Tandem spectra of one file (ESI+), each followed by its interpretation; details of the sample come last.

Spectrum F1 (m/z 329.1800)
strong (>30%): 127.086 [C6H11N2O+] 155.080 [C7H11N2O2+]
medium (5-30%): 110.072 [C5H8N3+] 157.023 [C5H5N2O4+] 169.133 [C9H17N2O+] 197.124 [C5H17N4O4+] 224.031 231.101 265.124 272.158 [C12H22N3O4+ loss of C2H3NO]
ID: Ion C14H25N4O5+, likely [M+H]+ of C14H24N4O5; structure open. A better scan would help confirm this. RT = 465 s.
Possible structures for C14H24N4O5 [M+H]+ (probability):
- CC(C)C(NC(=O)C1CCCN1C(=O)CN)C(=O)NCC(=O)O (in silico): 12%
- something else: 88%

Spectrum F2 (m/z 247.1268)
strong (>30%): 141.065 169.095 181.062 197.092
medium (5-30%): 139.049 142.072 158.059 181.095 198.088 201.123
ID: Neutral losses: CH2O2 to 201.123. No formula scored well. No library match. RT = 514 s

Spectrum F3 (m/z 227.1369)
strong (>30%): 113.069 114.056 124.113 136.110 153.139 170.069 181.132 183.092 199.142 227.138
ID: Neutral losses: CO to 199.142, CH2O2 to 181.132. Fragments with one fitting formula: 124.113 C8H14N+. No formula scored well. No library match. RT = 527 s

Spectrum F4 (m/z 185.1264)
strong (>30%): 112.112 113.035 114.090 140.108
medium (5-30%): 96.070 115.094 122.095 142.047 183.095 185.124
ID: Fragments with one fitting formula: 112.112 C7H14N+. Tentative formulas, best first: C9H17N2O2+ 0.10. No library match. RT = 540 s

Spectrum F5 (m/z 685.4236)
strong (>30%): 136.062 183.150 [C10H19N2O+] 211.143 [C11H19N2O2+] 217.132 245.128 [C14H17N2O2+] 324.229 348.069 441.307
medium (5-30%): 231.170 [C11H23N2O3+] 685.424 [C36H57N6O7+ precursor]
ID: Ion C36H57N6O7+, likely [M+H]+ of C36H56N6O7; structure open. Class: Polypeptides. A better scan would help confirm this. RT = 549 s.
Possible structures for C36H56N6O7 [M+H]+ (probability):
- CCC(C)C(NC(=O)C(NC(=O)C1CCCN1C(=O)C(Cc1ccccc1)NC(=O)C1CCCN1)C(C)CC)C(=O)NC(C(=O)O)C(C)C: 12%
- CCC(C)C(NC(=O)C1CCCN1C(=O)C(Cc1ccccc1)NC(=O)C1CCCN1)C(=O)NC(CC(C)C)C(=O)NC(C(=O)O)C(C)C (in silico): 3%
- something else: 85%

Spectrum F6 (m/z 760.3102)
strong (>30%): 203.102 213.087 284.123
medium (5-30%): 214.090 229.152 [C11H21N2O3+] 256.129 274.140 486.217 487.183 558.220
ID: Ion C34H46N7O13+, likely [M+H]+ of C34H45N7O13; structure open. RT = 555 s.
Possible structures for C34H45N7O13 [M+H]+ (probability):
- CC(NC(=O)C(CC(=O)O)NC(=O)C1CCCN1C(=O)C(Cc1ccc(O)cc1)NC(=O)C1CCC(=O)N1)C(=O)N1CCCC1C(=O)NC(CO)C(=O)O (in silico): 17%
- something else: 83%

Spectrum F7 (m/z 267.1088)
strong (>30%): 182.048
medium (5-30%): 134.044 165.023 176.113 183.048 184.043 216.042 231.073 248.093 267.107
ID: Tentative formulas, best first: C11H15N4O4+ 0.09. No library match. RT = 556 s

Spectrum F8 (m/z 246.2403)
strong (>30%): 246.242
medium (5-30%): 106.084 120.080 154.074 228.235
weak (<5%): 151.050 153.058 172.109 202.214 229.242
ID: Tentative composition C14H32NO2+. A better scan would help confirm this. RT = 559 s

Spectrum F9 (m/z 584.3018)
strong (>30%): 120.081 [C8H10N+] 229.155 [C11H21N2O3+]
medium (5-30%): 181.102 [C14H13+] 182.106 183.148 209.093 [C10H13N2O3+] 217.136 [C13H17N2O+] 230.160 360.199 376.224
ID: Ion C30H42N5O7+, likely [M+H]+ of C30H41N5O7; structure open. Class: Polypeptides. RT = 579 s

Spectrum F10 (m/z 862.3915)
strong (>30%): 263.138 326.172 372.155 471.222
medium (5-30%): 169.133 [C9H17N2O+] 197.128 [C10H17N2O2+] 264.142 443.228 588.301 600.266
ID: Ion C43H56N7O12+, likely [M+H]+ of C43H55N7O12; structure open. RT = 584 s

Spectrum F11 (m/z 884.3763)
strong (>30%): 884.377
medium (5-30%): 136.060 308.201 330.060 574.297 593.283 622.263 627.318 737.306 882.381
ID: Tentative composition C43H55N7NaO12+. Another ion of the same compound would help confirm this. RT = 585 s

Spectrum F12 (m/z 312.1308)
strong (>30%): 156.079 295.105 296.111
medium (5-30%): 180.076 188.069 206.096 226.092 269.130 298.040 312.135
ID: Neutral losses: NH3 to 295.105. Tentative formulas, best first: C15H19N3NaO3+ 0.08. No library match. RT = 600 s

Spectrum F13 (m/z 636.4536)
strong (>30%): 495.440 [C31H59O4+]
medium (5-30%): 126.087 254.244 266.071 273.122 293.160 307.117 352.195 417.147 496.434 [C30H58NO4+]
ID: Tentative composition C33H67NO8P+. RT = 609 s

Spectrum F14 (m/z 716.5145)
strong (>30%): 575.501 [C37H67O4+] 576.509 [C33H71NO4P+]
medium (5-30%): 135.117 [C10H15+] 136.062 [C4H10NO4+] 237.221 [C16H29O+] 247.240 [C18H31+] 259.107 [C12H20O4P+] 308.298 [C20H38NO+] 371.168 577.507
ID: Ion C39H75NO8P+, likely [M+H]+ of C39H74NO8P; structure open. Class: Glycerophospholipids. A better scan would help confirm this. RT = 628 s

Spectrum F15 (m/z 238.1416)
strong (>30%): 178.122 [C11H16NO+ loss of C2H4O2]
medium (5-30%): 136.112 [C9H14N+] 137.097 [C9H13O+] 148.072 150.124 179.119 238.141 [C13H20NO3+ precursor]
weak (<5%): 107.044 109.066 137.118
ID: Ion C13H20NO3+, likely [M+H]+ of C13H19NO3; structure open. A better scan would help confirm this. RT = 632 s

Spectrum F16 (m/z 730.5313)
strong (>30%): 589.520 [C38H69O4+] 590.524
medium (5-30%): 163.143 233.224 [C17H29+] 265.249 325.264 339.285 591.524 728.325 728.472
ID: Tentative composition C40H77NO8P+. RT = 645 s

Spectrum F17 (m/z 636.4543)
strong (>30%): 495.444 [C31H59O4+] 496.440 634.465
medium (5-30%): 111.117 [C8H15+] 211.210 254.246 [C16H32NO+] 285.237 321.242 [C20H33O3+] 337.235 [C20H33O4+] 339.287 [C21H39O3+]
ID: Tentative composition C33H67NO8P+. Class: Glycerophospholipids. RT = 692 s

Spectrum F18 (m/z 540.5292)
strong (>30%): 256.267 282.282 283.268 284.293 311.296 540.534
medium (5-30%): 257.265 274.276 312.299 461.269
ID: Ion formula C34H70NO3+; adduct and structure open. A better scan would help confirm this. RT = 697 s

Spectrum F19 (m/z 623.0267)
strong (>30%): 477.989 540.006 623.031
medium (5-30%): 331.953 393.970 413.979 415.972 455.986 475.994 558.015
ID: Likely inorganic or metal-containing ion. RT = 699 s

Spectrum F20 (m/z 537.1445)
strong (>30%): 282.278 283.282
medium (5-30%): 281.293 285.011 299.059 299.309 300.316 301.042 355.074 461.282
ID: Likely siloxane background ion. A better scan would help confirm this. RT = 725 s

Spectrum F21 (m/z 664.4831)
strong (>30%): 521.466 [C30H66O4P+] 523.473 [C33H63O4+] 524.474
medium (5-30%): 111.118 [C8H15+] 211.198 239.236 [C16H31O+] 285.242 [C17H33O3+] 365.175 522.459 [C29H65NO4P+] 552.323
ID: Tentative composition C35H71NO8P+. Class: Glycerophospholipids. A better scan would help confirm this. RT = 746 s

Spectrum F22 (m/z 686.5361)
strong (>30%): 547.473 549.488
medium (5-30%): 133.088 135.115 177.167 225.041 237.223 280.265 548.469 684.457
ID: Tentative formulas, best first: C42H72NO6+ 0.34. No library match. RT = 751 s

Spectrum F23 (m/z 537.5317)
strong (>30%): 282.279 [C18H36NO+]
medium (5-30%): 281.294 [C18H37N2+] 283.283 299.304 [C18H39N2O+] 461.272
ID: Tentatively N-[2-(hexadecanoylamino)ethyl]hexadecanamide, CCCCCCCCCCCCCCCC(=O)NCCNC(=O)CCCCCCCCCCCCCCC or a related isomer (C34H68N2O2, [M+H]+). Class: Fatty Acyls. RT = 755 s.
Possible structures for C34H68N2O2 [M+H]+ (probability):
- N-[2-(hexadecanoylamino)ethyl]hexadecanamide, CCCCCCCCCCCCCCCC(=O)NCCNC(=O)CCCCCCCCCCCCCCC: 65%
- something else: 35%

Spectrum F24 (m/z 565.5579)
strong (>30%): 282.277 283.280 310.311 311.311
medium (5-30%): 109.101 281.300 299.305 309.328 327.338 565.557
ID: No formula scored well. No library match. RT = 755 s

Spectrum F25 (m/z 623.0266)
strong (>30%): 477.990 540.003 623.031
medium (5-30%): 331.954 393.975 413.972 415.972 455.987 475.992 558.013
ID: Likely inorganic or metal-containing ion. RT = 763 s

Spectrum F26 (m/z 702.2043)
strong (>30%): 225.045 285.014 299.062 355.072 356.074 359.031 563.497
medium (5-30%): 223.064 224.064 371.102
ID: Likely siloxane background ion. RT = 767 s

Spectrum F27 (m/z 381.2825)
strong (>30%): 291.172 381.284 [C20H37N4O3+ precursor]
medium (5-30%): 126.093 [C7H12NO+] 157.081 178.080 205.105 234.113 279.169 [C15H23N2O3+] 336.229 [C18H30N3O3+ loss of C2H7N] 337.240
ID: Tentative composition C20H37N4O3+. A better scan would help confirm this. RT = 772 s

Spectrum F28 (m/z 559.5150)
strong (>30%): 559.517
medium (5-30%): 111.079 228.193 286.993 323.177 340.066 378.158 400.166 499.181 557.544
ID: Ion formula C34H68N2NaO2+; adduct and structure open. Another ion of the same compound would help confirm this. RT = 786 s

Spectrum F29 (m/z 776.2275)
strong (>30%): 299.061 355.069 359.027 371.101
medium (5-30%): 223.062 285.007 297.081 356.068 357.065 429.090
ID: Likely siloxane background ion. RT = 802 s

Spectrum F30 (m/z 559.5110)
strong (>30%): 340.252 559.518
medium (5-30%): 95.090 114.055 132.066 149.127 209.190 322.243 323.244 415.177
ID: Tentative composition C34H68N2NaO2+. Another ion of the same compound would help confirm this. RT = 816 s

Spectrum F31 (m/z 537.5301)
strong (>30%): 282.279 [C18H36NO+] 283.286
medium (5-30%): 135.151 281.297 [C18H37N2+] 291.228 299.303 [C18H39N2O+] 300.317 324.077 362.099 535.366
ID: Tentatively N-[2-(hexadecanoylamino)ethyl]hexadecanamide, CCCCCCCCCCCCCCCC(=O)NCCNC(=O)CCCCCCCCCCCCCCC or a related isomer (C34H68N2O2, [M+H]+). A better scan would help confirm this. RT = 816 s.
Possible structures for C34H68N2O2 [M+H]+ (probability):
- N-[2-(hexadecanoylamino)ethyl]hexadecanamide, CCCCCCCCCCCCCCCC(=O)NCCNC(=O)CCCCCCCCCCCCCCC: 65%
- something else: 35%

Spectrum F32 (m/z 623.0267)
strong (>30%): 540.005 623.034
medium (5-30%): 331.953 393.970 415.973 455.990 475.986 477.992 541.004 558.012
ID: Likely inorganic or metal-containing ion. RT = 824 s

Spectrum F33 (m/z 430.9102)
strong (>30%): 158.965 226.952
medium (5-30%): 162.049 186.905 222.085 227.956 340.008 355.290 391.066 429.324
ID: Likely inorganic or metal-containing ion. RT = 847 s

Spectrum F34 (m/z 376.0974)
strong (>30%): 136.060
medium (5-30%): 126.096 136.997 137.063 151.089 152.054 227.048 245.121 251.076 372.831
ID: Tentative formulas, best first: C15H17F3N3O3S+ 0.63; C17H18N3O5S+ 0.16. The first would be C15H16F3N3O3S as [M+H]+. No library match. RT = 973 s

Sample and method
Study organism: Colostethus panamansis
MS platform: maXis
Study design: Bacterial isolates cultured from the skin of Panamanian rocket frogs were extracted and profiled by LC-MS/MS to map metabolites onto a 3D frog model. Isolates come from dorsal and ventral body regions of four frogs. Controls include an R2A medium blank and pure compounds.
This injection: medium: R2A broth; extract: ethyl acetate; setting: ventral skin
Dataset: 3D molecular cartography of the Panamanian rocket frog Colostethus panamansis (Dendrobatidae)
